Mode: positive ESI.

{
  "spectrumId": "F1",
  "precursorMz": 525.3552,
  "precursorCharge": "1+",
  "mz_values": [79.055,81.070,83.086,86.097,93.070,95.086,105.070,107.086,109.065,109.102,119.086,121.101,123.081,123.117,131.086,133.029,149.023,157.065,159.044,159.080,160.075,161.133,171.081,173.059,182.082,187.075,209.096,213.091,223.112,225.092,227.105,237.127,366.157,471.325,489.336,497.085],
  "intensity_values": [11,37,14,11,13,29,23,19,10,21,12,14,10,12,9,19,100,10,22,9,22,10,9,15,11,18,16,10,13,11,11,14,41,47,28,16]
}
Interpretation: Mass differences fit 2 H2O to 489.336, 3 H2O to 471.325. Low-mass fragments fit 161.133 C12H17+, 131.086 C10H11+, 123.117 C9H15+, 123.081 C8H11O+, 121.101 C9H13+, 119.086 C9H11+, 109.102 C8H13+, 109.065 C7H9O+, 107.086 C8H11+, 105.070 C8H9+, 95.086 C7H11+, 93.070 C7H9+, 86.097 C5H12N+, 83.086 C6H11+, 81.070 C6H9+, 79.055 C6H7+. It comes off at 641 s.

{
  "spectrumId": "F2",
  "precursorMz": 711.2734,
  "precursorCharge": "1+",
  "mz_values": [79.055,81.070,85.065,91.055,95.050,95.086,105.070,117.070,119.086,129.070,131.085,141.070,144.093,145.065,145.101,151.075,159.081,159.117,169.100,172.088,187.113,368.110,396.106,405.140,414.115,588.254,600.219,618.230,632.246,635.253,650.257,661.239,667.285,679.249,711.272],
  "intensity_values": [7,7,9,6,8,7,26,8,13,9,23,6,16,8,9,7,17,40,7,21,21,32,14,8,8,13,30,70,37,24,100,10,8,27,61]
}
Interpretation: Mass differences fit CH4O to 679.249. Low-mass fragments fit 159.117 C12H15+, 145.101 C11H13+, 145.065 C10H9O+, 141.070 C11H9+, 131.085 C10H11+, 129.070 C10H9+, 119.086 C9H11+, 117.070 C9H9+, 105.070 C8H9+, 95.086 C7H11+, 95.050 C6H7O+, 91.055 C7H7+, 85.065 C5H9O+, 81.070 C6H9+, 79.055 C6H7+. It comes off at 653 s.

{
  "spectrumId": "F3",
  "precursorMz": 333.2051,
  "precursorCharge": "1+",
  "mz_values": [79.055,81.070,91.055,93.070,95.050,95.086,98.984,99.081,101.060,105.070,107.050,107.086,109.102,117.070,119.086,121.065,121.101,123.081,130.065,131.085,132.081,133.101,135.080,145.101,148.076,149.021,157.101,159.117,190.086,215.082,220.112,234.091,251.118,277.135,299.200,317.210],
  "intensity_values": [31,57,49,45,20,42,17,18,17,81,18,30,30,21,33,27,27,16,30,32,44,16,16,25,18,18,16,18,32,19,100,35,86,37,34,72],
  "ion": ["C6H7+","C6H9+","C7H7+","C7H9+","C6H7O+","C7H11+","","C6H11O+","C5H9O2+","C8H9+","C7H7O+","C8H11+","C8H13+","C9H9+","C9H11+","C8H9O+","C9H13+","C8H11O+","","C10H11+","","C10H13+","C9H11O+","C11H13+","","","C12H13+","C12H15+","","","","","","","",""]
}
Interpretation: Best ion formula, uncertain: C20H29O4+. Estimated probability 0.63. It comes off at 631 s.

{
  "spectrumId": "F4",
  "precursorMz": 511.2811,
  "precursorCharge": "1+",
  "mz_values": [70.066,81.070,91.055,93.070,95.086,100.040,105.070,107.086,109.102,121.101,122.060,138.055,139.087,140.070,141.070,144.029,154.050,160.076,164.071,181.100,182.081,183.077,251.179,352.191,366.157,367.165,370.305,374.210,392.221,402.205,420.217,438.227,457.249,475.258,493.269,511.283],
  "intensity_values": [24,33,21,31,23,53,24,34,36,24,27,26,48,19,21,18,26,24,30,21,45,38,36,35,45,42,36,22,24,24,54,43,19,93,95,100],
  "ion": ["C4H8N+","C6H9+","C7H7+","C7H9+","C7H11+","C4H6NO2+","C8H9+","C8H11+","C8H13+","C9H13+","C7H8NO+","C7H8NO2+","C7H11N2O+","C7H10NO2+","C11H9+","C5H6NO4+","C7H8NO3+","C10H10NO+","C9H10NO2+","","C9H12NO3+","C8H11N2O3+","C19H23+","C22H26NO3+","C21H22N2O4+•","C21H23N2O4+","","C22H30O5+•","C22H32O6+•","C23H30O6+•","C26H30NO4+","C26H32NO5+","C29H33N2O3+","","","C29H39N2O6+ precursor"]
}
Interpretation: Ion C29H39N2O6+, likely [M+H]+ of C29H38N2O6; structure open. Estimated probability 0.97. It comes off at 628 s.

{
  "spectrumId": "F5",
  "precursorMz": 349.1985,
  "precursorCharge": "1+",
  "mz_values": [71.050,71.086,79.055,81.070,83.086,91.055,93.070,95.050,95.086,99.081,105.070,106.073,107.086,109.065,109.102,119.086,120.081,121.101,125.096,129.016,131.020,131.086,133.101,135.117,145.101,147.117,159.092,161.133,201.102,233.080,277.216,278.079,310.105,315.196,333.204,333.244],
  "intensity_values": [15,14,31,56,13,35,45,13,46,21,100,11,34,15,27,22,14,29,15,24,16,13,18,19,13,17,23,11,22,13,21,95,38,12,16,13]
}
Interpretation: Low-mass fragments fit 161.133 C12H17+, 159.092 C10H11N2+, 147.117 C11H15+, 145.101 C11H13+, 135.117 C10H15+, 133.101 C10H13+, 131.086 C10H11+, 125.096 C8H13O+, 121.101 C9H13+, 120.081 C8H10N+, 119.086 C9H11+, 109.102 C8H13+, 109.065 C7H9O+, 107.086 C8H11+, 105.070 C8H9+, 99.081 C6H11O+, 95.086 C7H11+, 95.050 C6H7O+, 93.070 C7H9+, 91.055 C7H7+, 83.086 C6H11+, 81.070 C6H9+, 79.055 C6H7+. Often a marker: 159.092 (tryptophan immonium), 91.055 (benzyl or tropylium); isomers are possible. It comes off at 647 s.

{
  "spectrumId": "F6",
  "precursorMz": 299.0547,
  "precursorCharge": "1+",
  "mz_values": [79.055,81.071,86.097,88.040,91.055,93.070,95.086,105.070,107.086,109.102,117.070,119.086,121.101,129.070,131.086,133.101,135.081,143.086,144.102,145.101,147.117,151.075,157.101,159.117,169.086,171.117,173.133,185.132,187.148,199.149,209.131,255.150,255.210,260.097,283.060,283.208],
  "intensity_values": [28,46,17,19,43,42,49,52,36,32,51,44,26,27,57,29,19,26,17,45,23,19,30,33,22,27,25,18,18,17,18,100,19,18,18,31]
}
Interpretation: Low-mass fragments fit 144.102 C7H14NO2+, 143.086 C11H11+, 131.086 C10H11+, 129.070 C10H9+, 117.070 C9H9+, 105.070 C8H9+, 95.086 C7H11+, 93.070 C7H9+, 91.055 C7H7+, 88.040 C3H6NO2+, 86.097 C5H12N+, 81.071 C6H9+. Often a marker: 91.055 (benzyl or tropylium), 86.097 (leucine or isoleucine immonium); isomers are possible. It comes off at 649 s.

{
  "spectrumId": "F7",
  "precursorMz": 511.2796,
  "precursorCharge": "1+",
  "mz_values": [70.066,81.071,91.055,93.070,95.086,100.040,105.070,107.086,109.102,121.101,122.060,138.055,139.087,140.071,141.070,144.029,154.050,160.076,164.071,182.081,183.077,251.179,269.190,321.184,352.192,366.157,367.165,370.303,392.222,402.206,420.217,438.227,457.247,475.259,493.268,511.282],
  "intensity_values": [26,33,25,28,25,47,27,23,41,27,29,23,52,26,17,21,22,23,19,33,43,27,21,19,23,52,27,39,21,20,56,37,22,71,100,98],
  "ion": ["C4H8N+","C6H9+","C7H7+","C7H9+","C7H11+","C4H6NO2+","C8H9+","C8H11+","C8H13+","C9H13+","C7H8NO+","C7H8NO2+","C7H11N2O+","C7H10NO2+","C11H9+","C5H6NO4+","C7H8NO3+","C10H10NO+","C9H10NO2+","C9H12NO3+","C8H11N2O3+","C19H23+","C19H25O+","","C22H26NO3+","","C21H23N2O4+","","C25H30NO3+","C26H28NO3+","C26H30NO4+","C26H32NO5+","C26H35NO6+•","C29H35N2O4+","","C29H39N2O6+ precursor"]
}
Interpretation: Ion C29H39N2O6+, likely [M+H]+ of C29H38N2O6; structure open. Estimated probability 0.98. It comes off at 627 s.

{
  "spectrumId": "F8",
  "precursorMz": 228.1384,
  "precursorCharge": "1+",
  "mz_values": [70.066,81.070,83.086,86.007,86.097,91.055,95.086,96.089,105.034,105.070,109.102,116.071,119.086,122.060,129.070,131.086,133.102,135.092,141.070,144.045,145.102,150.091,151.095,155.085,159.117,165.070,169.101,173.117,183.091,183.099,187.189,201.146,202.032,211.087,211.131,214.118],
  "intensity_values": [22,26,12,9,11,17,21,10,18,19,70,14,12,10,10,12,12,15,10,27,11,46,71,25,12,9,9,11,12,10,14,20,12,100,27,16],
  "ion": ["C4H8N+","C6H9+","C6H11+","","C5H12N+","C7H7+","C7H11+","","C7H5O+","C8H9+","C8H13+","","C9H11+","C7H8NO+","C10H9+","C10H11+","C10H13+","","C11H9+","C9H6NO+","C11H13+","C9H12NO+","","C12H11+","C12H15+","C13H9+","C13H13+","","","","","","","","",""]
}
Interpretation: Composition C15H18NO+; not identified further. This scan alone may not settle the call. Estimated probability 0.91. It comes off at 639 s.

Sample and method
Mass spectrometer: Q Exactive
Extract: methanol
Medium: YMS
Run type: medium control
Project: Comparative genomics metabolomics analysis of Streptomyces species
Keywords: Clavulanic acid, Streptomyces, Microbial metabolomics
